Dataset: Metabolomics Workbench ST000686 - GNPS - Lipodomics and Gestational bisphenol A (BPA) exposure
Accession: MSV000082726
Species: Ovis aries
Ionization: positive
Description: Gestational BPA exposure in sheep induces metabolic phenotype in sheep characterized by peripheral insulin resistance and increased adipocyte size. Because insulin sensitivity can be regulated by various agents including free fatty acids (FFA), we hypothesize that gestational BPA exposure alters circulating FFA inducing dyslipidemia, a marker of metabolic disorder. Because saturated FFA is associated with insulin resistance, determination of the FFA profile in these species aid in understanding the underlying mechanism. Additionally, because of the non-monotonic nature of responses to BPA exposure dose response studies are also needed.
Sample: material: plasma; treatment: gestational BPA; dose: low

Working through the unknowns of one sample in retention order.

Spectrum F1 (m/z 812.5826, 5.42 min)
strong (>30%): 184.0717 [C5H15NO4P+] 794.5729 [C45H81NO8P+ loss of H2O]
weak (<5%): 124.9994 185.0758 186.0787 625.5074 629.5193 723.5378 799.5298
-> C45H83NO9P+; most likely C45H82NO9P as [M+H]+. No structure assigned.

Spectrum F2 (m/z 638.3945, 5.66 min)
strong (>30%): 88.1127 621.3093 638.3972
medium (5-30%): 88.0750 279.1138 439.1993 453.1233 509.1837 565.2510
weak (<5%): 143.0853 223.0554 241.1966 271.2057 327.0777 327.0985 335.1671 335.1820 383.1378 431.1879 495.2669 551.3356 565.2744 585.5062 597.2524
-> By mass alone: 88.1127 C5H14N+, 88.0750 C4H10NO+. No confident formula. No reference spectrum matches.

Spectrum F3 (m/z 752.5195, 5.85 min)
strong (>30%): 752.5217 [precursor]
medium (5-30%): 569.4537 693.4451 [C37H67NaO8P+ loss of C3H9N]
weak (<5%): 146.9818 [C2H5NaO4P+] 184.0729 547.4695 666.4808 725.5591 726.5617
-> C40H76NNaO8P+; most likely C40H76NO8P as [M+Na]+. No structure assigned.

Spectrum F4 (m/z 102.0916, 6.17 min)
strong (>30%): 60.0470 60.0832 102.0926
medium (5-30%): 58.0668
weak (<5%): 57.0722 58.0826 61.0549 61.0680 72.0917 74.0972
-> Tentative composition C5H12NO+.

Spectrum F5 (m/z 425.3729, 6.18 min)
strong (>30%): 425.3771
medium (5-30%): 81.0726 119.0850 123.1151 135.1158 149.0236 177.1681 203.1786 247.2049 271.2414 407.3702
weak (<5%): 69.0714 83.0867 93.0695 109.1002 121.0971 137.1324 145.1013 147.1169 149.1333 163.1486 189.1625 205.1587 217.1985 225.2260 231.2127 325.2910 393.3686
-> By mass alone: 163.1486 C12H19+, 149.1333 C11H17+, 147.1169 C11H15+, 145.1013 C11H13+, 137.1324 C10H17+, 93.0695 C7H9+, 83.0867 C6H11+. No confident formula. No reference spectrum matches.

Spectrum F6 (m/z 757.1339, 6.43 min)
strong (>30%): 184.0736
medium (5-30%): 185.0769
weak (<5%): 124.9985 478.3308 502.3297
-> Tentative formulas, best first: C36H30NaO17+ 0.15. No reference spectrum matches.

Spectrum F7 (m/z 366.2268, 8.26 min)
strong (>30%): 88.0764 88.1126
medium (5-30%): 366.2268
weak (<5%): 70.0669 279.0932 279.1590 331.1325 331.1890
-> Tentative formulas, best first: C20H32NO5+ 0.73. Under C20H32NO5+: fragments: 88.1126 C5H14N+, 88.0764 C4H10NO+. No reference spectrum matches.

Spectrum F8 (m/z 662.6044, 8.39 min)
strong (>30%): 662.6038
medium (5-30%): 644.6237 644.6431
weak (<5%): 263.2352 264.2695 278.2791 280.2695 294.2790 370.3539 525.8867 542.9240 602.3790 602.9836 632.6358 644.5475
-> Tentative composition C40H81NNaO4+. Another ion of the same compound would help confirm this.

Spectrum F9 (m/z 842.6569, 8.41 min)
strong (>30%): 842.6591 [precursor]
medium (5-30%): 184.0726 [C5H15NO4P+]
weak (<5%): 185.0747 632.6313 644.6362 659.5465 782.5648 783.5327 783.5736 783.6201 [C46H88O7P+ loss of C2H5NO] 784.5787 [C44H83NO8P+ loss of C4H10] 824.6959 834.6791 839.9756
-> Tentatively the lipid PC 40:2 (C48H92NO8P, [M+H]+). A better scan would help confirm this.

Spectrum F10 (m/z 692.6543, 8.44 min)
strong (>30%): 692.6528 [precursor]
medium (5-30%): 280.2624 [C18H34NO+] 413.2640 414.2703 454.4279 [C28H56NO3+] 674.6427 [C44H84NO3+ loss of H2O]
weak (<5%): 60.0482 184.0715 250.2496 252.2662 [C17H34N+] 262.2557 263.2343 298.2779 301.1403 302.1454 309.2810 [C20H37O2+] 313.2837 369.3453 412.4145 [C26H54NO2+] 412.4267 675.6133
-> Likely the lipid Cer 44:2;O3 (C44H85NO4, [M+H]+).

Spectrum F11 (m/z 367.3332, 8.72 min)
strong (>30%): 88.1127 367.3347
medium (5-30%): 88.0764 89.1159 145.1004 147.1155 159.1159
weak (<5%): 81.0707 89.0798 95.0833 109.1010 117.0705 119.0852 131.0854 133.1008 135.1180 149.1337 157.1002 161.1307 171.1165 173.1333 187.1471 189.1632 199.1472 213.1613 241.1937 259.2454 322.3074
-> By mass alone: 149.1337 C11H17+, 133.1008 C10H13+, 131.0854 C10H11+, 119.0852 C9H11+, 88.1127 C5H14N+, 88.0764 C4H10NO+, 81.0707 C6H9+. No confident formula. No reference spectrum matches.

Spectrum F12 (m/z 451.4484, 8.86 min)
strong (>30%): 451.4485 [precursor]
medium (5-30%): 135.1172 [C10H15+] 191.1802 [C14H23+] 209.1915 [C14H25O+] 219.2129 227.2005 [C14H27O2+] 237.2204 [C16H29O+] 255.2301 [C16H31O2+] 421.3207
weak (<5%): 57.0708 [C4H9+] 69.0728 71.0879 81.0715 83.0887 97.1054 107.0851 [C8H11+] 121.1022 [C9H13+] 139.1111 [C9H15O+] 149.1325 [C11H17+] 153.1266 [C10H17O+] 163.1497 181.1583 [C12H21O+] 199.1689 [C12H23O2+] 205.1951 [C15H25+] 311.2948 [C20H39O2+] 421.8230 433.3810 434.3629
-> Tentative composition C30H59O2+.

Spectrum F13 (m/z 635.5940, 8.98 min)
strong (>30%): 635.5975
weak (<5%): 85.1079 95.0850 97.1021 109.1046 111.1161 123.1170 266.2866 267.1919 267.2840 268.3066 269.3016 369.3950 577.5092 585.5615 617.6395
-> By mass alone: 123.1170 C9H15+, 111.1161 C8H15+, 97.1021 C7H13+. No confident formula. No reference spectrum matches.

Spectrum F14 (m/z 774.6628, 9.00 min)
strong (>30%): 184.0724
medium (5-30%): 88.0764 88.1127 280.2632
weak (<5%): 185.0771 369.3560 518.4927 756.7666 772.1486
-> By mass alone: 88.1127 C5H14N+, 88.0764 C4H10NO+. No confident formula. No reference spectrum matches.

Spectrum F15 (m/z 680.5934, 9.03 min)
strong (>30%): 369.3516 [C27H45+] 645.5610 [C45H73O2+ loss of H2O + NH3]
medium (5-30%): 367.3352 [C27H43+] 551.3282 607.3887 663.4545 680.6010 [precursor]
weak (<5%): 135.1165 147.1166 149.1334 161.1314 175.1471 193.1953 219.2086 243.2088 257.2225 273.2563 277.2153 287.2743 370.3600 439.2033 495.2649 645.6517 663.6859
-> C45H78NO3+; most likely C45H74O3 as [M+NH4]+. No structure assigned.

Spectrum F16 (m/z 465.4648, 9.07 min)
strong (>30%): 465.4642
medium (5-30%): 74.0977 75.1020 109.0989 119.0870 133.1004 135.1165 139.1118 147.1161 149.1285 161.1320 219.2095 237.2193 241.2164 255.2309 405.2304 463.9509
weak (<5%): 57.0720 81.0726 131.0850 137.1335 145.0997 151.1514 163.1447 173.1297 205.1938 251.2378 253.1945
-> By mass alone: 137.1335 C10H17+, 135.1165 C10H15+, 74.0977 C4H12N+. No confident formula. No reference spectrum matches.

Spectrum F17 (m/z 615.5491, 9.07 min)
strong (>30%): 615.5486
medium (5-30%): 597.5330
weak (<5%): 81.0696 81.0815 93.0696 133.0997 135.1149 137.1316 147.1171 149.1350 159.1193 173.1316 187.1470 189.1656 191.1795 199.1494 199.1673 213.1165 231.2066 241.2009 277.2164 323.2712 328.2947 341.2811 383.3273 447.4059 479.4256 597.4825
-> By mass alone: 147.1171 C11H15+, 93.0696 C7H9+, 81.0696 C6H9+. No confident formula. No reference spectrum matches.

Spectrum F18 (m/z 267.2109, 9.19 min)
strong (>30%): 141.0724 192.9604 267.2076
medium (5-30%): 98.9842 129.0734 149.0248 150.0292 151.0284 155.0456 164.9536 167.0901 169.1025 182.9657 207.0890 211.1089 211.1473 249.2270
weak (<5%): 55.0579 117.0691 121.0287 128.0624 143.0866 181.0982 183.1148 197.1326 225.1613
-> Losses from the precursor: C4H8 to 211.1473. By mass alone: 143.0866 C11H11+. No confident formula. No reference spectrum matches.

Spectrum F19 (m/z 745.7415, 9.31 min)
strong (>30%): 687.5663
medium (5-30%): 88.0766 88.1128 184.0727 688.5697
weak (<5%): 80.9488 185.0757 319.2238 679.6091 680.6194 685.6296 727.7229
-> By mass alone: 88.1128 C5H14N+, 88.0766 C4H10NO+. No confident formula. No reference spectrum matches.
